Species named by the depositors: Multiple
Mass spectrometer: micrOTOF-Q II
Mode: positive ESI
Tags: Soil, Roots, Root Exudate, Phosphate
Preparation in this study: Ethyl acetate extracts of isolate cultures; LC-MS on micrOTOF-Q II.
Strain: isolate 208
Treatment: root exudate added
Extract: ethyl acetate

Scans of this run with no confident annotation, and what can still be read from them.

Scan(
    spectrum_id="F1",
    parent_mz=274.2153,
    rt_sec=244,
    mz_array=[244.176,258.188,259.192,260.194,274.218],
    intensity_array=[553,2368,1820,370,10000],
    ion=["","C17H24NO+ (CH4 lost)","","","precursor"]
)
Best ion formula, uncertain: C18H28NO+.
Chance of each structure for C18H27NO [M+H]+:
- 5,7-ditert-butyl-2-propan-2-yl-1,3-benzoxazole, CC(C)c1nc2cc(C(C)(C)C)cc(C(C)(C)C)c2o1 0.20
- CC(C)(C)c1cc(C2=NCCC2)cc(C(C)(C)C)c1O (in silico) 0.05
- other 0.75

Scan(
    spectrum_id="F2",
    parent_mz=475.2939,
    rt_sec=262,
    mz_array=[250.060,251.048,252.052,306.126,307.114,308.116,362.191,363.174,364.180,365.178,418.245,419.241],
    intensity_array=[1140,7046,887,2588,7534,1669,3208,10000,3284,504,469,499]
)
Tentatively bis(2,4-ditert-butylphenyl) hydrogen phosphate, CC(C)(C)c1ccc(OP(=O)(O)Oc2ccc(C(C)(C)C)cc2C(C)(C)C)c(C(C)(C)C)c1 (C28H43O4P, [M+H]+).

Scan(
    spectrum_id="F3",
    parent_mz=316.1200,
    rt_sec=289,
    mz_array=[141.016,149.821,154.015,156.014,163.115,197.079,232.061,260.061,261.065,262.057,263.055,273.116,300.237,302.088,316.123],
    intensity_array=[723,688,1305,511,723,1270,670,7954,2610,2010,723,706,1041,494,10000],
    ion=["","","C6H5ClN3+ (piece *n1nc2ccc(Cl)cc2n1)","","","","C12H11ClN3+ (C5H8O lost)","C13H11ClN3O+ (piece *c1cc(C)cc(-n2nc3ccc(Cl)cc3n2)c1O)","","","","C16H18ClN2+ (HNCO lost)","","","precursor"]
)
[M+H]+ of C17H18ClN3O, probably Bumetrizole, Cc1cc(-n2nc3ccc(Cl)cc3n2)c(O)c(C(C)(C)C)c1. A better scan would help confirm this.
Chance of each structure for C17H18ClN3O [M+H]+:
- Bumetrizole, Cc1cc(-n2nc3ccc(Cl)cc3n2)c(O)c(C(C)(C)C)c1 0.78
- other 0.22

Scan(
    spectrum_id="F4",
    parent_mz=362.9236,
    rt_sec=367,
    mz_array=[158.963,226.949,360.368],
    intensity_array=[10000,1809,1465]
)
Reads as inorganic or metal-containing ion. A better scan would help confirm this.

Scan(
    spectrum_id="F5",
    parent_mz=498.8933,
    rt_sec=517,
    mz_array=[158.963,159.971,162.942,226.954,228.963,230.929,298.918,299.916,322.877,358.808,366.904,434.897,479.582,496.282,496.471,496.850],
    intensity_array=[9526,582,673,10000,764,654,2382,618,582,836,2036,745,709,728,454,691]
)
Reads as inorganic or metal-containing ion.
